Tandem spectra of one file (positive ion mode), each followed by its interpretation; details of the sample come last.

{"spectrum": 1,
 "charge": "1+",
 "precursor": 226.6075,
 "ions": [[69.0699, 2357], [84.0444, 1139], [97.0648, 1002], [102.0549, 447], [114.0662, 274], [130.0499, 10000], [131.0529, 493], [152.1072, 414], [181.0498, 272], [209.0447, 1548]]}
Not annotated. tR 5.2 min. Collision energy 35.

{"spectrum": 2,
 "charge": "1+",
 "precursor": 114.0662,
 "ions": [[44.0495, 1185, "C2H6N+ loss of C2H2N2O"], [69.0699, 220], [86.0713, 610, "C3H8N3+ loss of CO"], [114.0662, 10000, "C4H8N3O+ (precursor)"]]}
C4H8N3O+; most likely C4H7N3O as [M+H]+. No structure assigned. Confidence 0.78. tR 5.2 min. Collision energy 35.
Candidates for C4H7N3O [M+H]+, with the chance of each: 0.36 Creatinine, CN1CC(=O)NC1=N; 0.64 other

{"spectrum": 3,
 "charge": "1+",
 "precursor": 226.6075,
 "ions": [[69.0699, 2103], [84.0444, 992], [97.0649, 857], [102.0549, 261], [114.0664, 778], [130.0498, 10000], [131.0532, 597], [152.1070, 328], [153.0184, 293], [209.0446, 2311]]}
Not annotated. tR 5.2 min. Collision energy 35.

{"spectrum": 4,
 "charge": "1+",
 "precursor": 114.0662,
 "ions": [[44.0495, 1133, "C2H6N+ loss of C2H2N2O"], [69.0699, 390], [73.0648, 86], [86.0712, 584, "C3H8N3+ loss of CO"], [97.0648, 95], [114.0661, 10000, "C4H8N3O+ (precursor)"]]}
[M+H]+ of C4H7N3O, probably Creatinine, CN1CC(=O)NC1=N. Confidence 0.79. tR 5.2 min. Collision energy 35.
Candidates for C4H7N3O [M+H]+, with the chance of each: 0.79 Creatinine, CN1CC(=O)NC1=N; 0.21 other

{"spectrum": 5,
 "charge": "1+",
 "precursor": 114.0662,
 "ions": [[44.0495, 1154, "C2H6N+ loss of C2H2N2O"], [69.0699, 302], [86.0713, 675, "C3H8N3+ loss of CO"], [97.0649, 75], [114.0662, 10000, "C4H8N3O+ (precursor)"]]}
[M+H]+ of C4H7N3O, probably Creatinine, CN1CC(=O)NC1=N. Confidence 0.79. tR 5.2 min. Collision energy 35.
Candidates for C4H7N3O [M+H]+, with the chance of each: 0.79 Creatinine, CN1CC(=O)NC1=N; 0.21 other

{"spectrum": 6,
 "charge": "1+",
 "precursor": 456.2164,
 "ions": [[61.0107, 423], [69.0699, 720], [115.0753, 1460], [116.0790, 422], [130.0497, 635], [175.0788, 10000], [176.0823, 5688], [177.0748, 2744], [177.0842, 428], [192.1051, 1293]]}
Formula candidates: C21H34N3O6S+ (74% of fragment height). The first would be C21H33N3O6S as [M+H]+. If C21H34N3O6S+: main product ions: 192.1051 C8H18NO2S+, 176.0823 C9H10N3O+, 175.0788 C8H15O2S+, 130.0497 C5H8NO3+, 115.0753 C6H11O2+, 69.0699 C5H9+, 61.0107 C2H5S+. tR 5.2 min. Collision energy 35.

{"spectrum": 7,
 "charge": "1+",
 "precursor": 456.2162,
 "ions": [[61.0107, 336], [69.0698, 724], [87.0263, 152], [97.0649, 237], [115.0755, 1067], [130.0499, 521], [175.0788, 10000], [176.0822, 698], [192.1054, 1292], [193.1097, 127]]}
Formula candidates: C21H34N3O6S+ (100% of fragment height). The first would be C21H33N3O6S as [M+H]+. If C21H34N3O6S+: peaks explained: 192.1054 C8H18NO2S+, 175.0788 C8H15O2S+, 130.0499 C5H8NO3+, 115.0755 C6H11O2+, 69.0698 C5H9+. tR 5.2 min. Collision energy 35.

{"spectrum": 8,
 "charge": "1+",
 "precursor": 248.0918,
 "ions": [[84.0444, 2891, "C4H6NO+ loss of C9H8O3"], [85.0477, 200], [91.0542, 1943, "C7H7+ loss of C6H7NO4"], [92.0576, 248], [102.0549, 2328, "C4H8NO2+ loss of C9H6O2"], [103.0583, 111], [130.0498, 10000, "C5H8NO3+ loss of C8H6O"], [131.0532, 638], [136.0758, 294], [137.0788, 378]]}
[M+H-H2O]+ of C13H15NO5; a weak lead is N-Phenylacetylglutamic acid, O=C(O)CCC(NC(=O)Cc1ccccc1)C(=O)O or something close to it. Confidence 0.62. tR 5.2 min. Collision energy 35.
Candidates for C13H15NO5 [M+H-H2O]+, with the chance of each: 0.44 N-Phenylacetylglutamic acid, O=C(O)CCC(NC(=O)Cc1ccccc1)C(=O)O; 0.56 other

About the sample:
Instrument: Thermo Orbitrap Exploris 480
Study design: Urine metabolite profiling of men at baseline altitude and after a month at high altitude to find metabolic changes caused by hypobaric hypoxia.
Run type: pooled QC
This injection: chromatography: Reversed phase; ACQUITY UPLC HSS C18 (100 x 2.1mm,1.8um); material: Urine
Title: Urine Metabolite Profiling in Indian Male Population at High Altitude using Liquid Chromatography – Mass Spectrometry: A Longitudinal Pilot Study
